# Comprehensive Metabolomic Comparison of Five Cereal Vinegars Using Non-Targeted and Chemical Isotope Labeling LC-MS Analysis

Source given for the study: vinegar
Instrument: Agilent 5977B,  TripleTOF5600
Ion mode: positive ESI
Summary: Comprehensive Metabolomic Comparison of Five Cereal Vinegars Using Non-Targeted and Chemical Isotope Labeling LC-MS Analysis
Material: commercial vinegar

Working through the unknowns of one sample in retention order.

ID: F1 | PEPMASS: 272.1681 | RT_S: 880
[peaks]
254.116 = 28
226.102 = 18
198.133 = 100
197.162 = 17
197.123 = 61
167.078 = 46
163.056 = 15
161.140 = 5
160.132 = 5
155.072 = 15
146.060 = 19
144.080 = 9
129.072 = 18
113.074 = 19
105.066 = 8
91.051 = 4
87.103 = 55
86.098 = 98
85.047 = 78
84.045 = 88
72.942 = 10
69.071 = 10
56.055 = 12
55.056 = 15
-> Small ions: 161.140 C6H17N4O+, 84.045 C4H6NO+, 69.071 C5H9+. Often a marker: 84.045 (glutamate or glutamine fragment); isomers are possible. No confident formula. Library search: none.

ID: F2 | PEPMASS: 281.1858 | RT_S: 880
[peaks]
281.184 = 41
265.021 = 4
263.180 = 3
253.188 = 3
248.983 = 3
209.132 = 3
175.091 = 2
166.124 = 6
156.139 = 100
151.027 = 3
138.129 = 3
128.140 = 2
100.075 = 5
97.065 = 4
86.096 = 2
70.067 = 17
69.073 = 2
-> Tentative formulas, best first: C15H25N2O3+, score 0.41. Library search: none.

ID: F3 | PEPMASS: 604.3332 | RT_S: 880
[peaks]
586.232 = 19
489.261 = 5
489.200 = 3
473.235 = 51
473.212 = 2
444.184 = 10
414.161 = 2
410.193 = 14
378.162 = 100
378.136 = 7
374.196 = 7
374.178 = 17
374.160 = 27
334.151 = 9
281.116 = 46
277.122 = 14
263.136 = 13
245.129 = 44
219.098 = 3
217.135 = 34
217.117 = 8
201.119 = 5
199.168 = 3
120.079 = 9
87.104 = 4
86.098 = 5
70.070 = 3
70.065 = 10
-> Ion formula probably C30H46N5O8+. Estimated probability 0.54.
Fragment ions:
  m/z 70.065 C4H8N+
  m/z 86.098 C5H12N+
  m/z 217.135 C13H17N2O+
  m/z 245.129 C14H17N2O2+
  m/z 263.136 C9H19N4O5+
  m/z 277.122 C19H17O2+
  m/z 374.160 C20H24NO6+
  m/z 374.196 C21H28NO5+
  m/z 378.162 C13H24N5O8+
  m/z 410.193 C19H28N3O7+
  m/z 489.261 C26H37N2O7+

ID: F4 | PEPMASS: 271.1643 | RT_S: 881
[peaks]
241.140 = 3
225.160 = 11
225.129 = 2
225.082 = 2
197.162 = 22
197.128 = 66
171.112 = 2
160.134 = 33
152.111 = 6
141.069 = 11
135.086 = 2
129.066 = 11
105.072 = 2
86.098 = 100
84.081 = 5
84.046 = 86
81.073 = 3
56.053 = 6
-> C13H23N2O4+; most likely C13H22N2O4 as [M+H]+. No structure assigned. Likely class: Carboxylic acids and derivatives. Estimated probability 0.88.
Fragment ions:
  m/z 84.081 C5H10N+
  m/z 86.098 C5H12N+
  m/z 129.066 C5H9N2O2+
  m/z 141.069 C11H9+
  m/z 160.134 C8H18NO2+
  m/z 197.128 C10H17N2O2+ loss of C3H6O2
  m/z 225.160 C12H21N2O2+ loss of CH2O2
Structure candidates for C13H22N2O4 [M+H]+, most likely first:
  21% CCOC(=O)C(NC(=O)C1CCC(=O)N1)C(C)CC (in silico)
  79% other

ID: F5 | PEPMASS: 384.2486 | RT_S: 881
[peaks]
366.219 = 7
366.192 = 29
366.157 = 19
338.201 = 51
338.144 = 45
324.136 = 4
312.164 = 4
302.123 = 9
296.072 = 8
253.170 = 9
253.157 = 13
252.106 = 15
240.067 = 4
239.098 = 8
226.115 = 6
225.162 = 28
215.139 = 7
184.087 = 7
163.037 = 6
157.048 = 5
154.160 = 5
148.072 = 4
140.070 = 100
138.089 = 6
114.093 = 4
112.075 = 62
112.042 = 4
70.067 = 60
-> C19H34N3O5+; most likely C19H33N3O5 as [M+H]+. No structure assigned.

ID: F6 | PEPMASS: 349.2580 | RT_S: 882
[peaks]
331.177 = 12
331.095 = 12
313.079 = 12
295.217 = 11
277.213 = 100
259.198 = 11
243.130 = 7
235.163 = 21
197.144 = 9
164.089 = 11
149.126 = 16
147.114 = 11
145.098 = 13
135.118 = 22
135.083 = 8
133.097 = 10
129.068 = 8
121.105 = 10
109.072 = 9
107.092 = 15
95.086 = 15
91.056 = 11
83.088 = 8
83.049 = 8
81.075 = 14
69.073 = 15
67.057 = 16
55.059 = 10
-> Ion formula probably C18H37O6+. Some main peaks are unassigned, so the spectrum may be mixed.

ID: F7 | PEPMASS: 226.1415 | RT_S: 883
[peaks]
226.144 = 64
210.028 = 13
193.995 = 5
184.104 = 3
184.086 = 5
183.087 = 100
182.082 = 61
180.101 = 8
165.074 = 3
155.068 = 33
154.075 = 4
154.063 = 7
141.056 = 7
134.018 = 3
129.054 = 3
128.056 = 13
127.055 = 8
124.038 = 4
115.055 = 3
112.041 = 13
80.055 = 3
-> Ion formula C15H17N2+; adduct and structure open. What was isolated is the M+1 isotope of that ion.

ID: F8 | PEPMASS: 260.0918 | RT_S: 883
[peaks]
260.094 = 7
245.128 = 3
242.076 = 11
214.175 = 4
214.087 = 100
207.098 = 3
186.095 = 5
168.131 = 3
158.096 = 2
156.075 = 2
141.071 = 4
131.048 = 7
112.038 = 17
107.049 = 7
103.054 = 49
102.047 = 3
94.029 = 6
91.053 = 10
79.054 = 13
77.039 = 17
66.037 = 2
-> Ion formula probably C14H14NO4+. This ion alone may not settle the call. Estimated probability 0.71.
Fragment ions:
  m/z 77.039 C6H5+
  m/z 79.054 C6H7+
  m/z 94.029 C5H4NO+
  m/z 103.054 C8H7+
  m/z 107.049 C7H7O+
  m/z 214.087 C13H12NO2+ loss of CH2O2
  m/z 260.094 C14H14NO4+ precursor

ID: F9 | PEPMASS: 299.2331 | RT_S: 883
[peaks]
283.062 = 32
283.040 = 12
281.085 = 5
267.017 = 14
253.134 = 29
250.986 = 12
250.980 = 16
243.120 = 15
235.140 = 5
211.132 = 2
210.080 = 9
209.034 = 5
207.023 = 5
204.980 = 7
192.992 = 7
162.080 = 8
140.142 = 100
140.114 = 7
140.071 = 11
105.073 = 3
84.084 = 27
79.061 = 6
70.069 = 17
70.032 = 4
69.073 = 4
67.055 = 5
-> Small ions: 140.142 C9H18N+, 67.055 C5H7+. No confident formula. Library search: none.

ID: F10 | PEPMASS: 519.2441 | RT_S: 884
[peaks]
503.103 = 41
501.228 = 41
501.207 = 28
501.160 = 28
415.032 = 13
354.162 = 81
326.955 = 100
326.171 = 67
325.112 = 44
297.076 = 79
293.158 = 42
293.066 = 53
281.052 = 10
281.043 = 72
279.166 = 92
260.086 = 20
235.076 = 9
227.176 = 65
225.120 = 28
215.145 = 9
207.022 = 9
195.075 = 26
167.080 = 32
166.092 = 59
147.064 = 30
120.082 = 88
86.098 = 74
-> Small ions: 120.082 C8H10N+, 86.098 C5H12N+. Often a marker: 120.082 (phenylalanine immonium), 86.098 (leucine or isoleucine immonium); isomers are possible. No confident formula. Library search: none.

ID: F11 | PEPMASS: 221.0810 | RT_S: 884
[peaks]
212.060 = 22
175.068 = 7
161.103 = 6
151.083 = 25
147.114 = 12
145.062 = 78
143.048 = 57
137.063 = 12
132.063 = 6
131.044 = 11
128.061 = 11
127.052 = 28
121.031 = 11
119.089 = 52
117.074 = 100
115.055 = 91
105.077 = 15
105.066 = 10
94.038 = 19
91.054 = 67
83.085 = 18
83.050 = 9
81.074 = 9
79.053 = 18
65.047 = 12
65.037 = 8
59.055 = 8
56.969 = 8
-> C12H13O4+; most likely C12H12O4 as [M+H]+. No structure assigned. Some main peaks are unassigned, so the spectrum may be mixed.

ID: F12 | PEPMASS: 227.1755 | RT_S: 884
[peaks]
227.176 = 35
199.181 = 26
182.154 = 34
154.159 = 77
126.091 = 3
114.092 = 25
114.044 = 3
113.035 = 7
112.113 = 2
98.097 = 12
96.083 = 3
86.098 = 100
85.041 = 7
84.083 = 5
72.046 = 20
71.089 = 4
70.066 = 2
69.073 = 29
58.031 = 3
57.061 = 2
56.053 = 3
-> C12H23N2O2+; most likely C12H22N2O2 as [M+H]+. No structure assigned. Estimated probability 0.97.
Fragment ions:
  m/z 85.041 C3H5N2O+
  m/z 98.097 C6H12N+
  m/z 113.035 C4H5N2O2+
  m/z 114.092 C6H12NO+
  m/z 154.159 C10H20N+ loss of C2H3NO2
  m/z 182.154 C11H20NO+ loss of CH3NO
  m/z 199.181 C11H23N2O+ loss of CO
  m/z 227.176 C12H23N2O2+ precursor
Structure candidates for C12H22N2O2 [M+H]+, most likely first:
  51% Cyclo(L-leucyl-leucyl), CC(C)CC1NC(=O)C(CC(C)C)NC1=O
  4% Cyclo-(Leu-Ile), CCC(C)C1N=C(O)C(CC(C)C)N=C1O
  45% other

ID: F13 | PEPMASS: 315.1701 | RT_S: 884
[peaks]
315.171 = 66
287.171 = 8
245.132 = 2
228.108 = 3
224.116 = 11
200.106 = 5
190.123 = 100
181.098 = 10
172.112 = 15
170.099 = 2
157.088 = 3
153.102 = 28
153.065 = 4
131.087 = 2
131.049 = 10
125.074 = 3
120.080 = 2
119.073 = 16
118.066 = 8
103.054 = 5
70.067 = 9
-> C18H23N2O3+; most likely C18H22N2O3 as [M+H]+. No structure assigned. Estimated probability 0.80.
Fragment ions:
  m/z 103.054 C8H7+
  m/z 118.066 C8H8N+
  m/z 131.049 C9H7O+
  m/z 153.102 C8H13N2O+
  m/z 172.112 C12H14N+
  m/z 181.098 C9H13N2O2+
  m/z 190.123 C12H16NO+
  m/z 200.106 C13H14NO+
  m/z 315.171 C18H23N2O3+ precursor

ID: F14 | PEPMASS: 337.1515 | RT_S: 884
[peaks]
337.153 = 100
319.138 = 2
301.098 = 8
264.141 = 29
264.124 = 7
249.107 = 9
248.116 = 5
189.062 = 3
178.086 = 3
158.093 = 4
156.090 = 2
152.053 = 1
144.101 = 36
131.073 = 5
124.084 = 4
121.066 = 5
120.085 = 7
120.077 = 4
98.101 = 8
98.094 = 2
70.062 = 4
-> Ion formula probably C18H22N2NaO3+. This ion alone may not settle the call.

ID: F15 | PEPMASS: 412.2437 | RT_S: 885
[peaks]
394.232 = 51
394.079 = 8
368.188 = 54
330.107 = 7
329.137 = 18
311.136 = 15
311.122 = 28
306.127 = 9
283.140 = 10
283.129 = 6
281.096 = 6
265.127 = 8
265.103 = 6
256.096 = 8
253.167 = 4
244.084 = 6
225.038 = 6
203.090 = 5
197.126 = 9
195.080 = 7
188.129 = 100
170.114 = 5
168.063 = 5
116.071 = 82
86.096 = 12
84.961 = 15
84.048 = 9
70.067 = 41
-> C20H34N3O6+; most likely C20H33N3O6 as [M+H]+. No structure assigned. A better scan would help confirm this. Estimated probability 0.71.
Fragment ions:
  m/z 86.096 C5H12N+
  m/z 116.071 C5H10NO2+
  m/z 188.129 C9H18NO3+
  m/z 195.080 C14H11O+
  m/z 283.129 C13H19N2O5+
  m/z 311.122 C14H19N2O6+
  m/z 394.232 C20H32N3O5+ loss of H2O

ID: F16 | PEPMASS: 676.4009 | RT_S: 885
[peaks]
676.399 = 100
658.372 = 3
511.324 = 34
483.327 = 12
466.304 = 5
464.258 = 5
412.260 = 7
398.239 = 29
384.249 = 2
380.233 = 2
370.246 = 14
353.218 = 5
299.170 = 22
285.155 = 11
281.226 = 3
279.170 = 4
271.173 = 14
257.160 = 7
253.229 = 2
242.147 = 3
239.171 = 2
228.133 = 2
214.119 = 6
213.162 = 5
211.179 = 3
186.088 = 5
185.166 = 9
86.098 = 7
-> C33H54N7O8+; most likely C33H53N7O8 as [M+H]+. No structure assigned. Estimated probability 0.81.
Fragment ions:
  m/z 86.098 C5H12N+
  m/z 185.166 C10H21N2O+
  m/z 186.088 C7H12N3O3+
  m/z 214.119 C9H16N3O3+
  m/z 239.171 C8H23N4O4+
  m/z 242.147 C6H20N5O5+
  m/z 253.229 C15H29N2O+
  m/z 271.173 C7H23N6O5+
  m/z 279.170 C15H23N2O3+
  m/z 281.226 C21H29+
  m/z 380.233 C23H30N3O2+
  m/z 412.260 C24H34N3O3+
  m/z 676.399 C33H54N7O8+ precursor

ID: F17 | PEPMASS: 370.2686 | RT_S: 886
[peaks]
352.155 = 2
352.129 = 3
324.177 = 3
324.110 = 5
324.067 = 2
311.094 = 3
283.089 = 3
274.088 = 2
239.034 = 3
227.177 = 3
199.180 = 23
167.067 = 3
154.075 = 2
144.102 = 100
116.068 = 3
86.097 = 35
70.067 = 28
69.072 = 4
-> Small ions: 86.097 C5H12N+. Often a marker: 86.097 (leucine or isoleucine immonium); isomers are possible. Tentative formulas, best first: C19H36N3O4+, score 0.12. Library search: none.

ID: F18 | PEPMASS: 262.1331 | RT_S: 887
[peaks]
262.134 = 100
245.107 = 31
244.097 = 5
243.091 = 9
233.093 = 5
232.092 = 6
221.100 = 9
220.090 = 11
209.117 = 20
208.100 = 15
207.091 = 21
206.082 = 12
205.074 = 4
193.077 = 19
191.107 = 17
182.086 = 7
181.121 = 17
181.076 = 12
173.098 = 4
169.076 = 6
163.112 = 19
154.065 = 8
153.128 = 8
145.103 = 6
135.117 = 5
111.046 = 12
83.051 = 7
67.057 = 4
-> Probably not a sample metabolite as such: calcium adduct ion, CaC13H22N2O+. Estimated probability 0.52.

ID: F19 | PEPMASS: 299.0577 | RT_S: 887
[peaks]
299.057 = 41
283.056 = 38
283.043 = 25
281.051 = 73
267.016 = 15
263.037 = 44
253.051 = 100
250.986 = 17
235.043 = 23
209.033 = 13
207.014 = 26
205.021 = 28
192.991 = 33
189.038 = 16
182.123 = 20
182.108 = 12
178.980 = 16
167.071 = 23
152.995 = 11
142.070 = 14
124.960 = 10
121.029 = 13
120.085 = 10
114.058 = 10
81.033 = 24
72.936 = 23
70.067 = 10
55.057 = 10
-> Ion formula probably C16H12ClN2O2+.
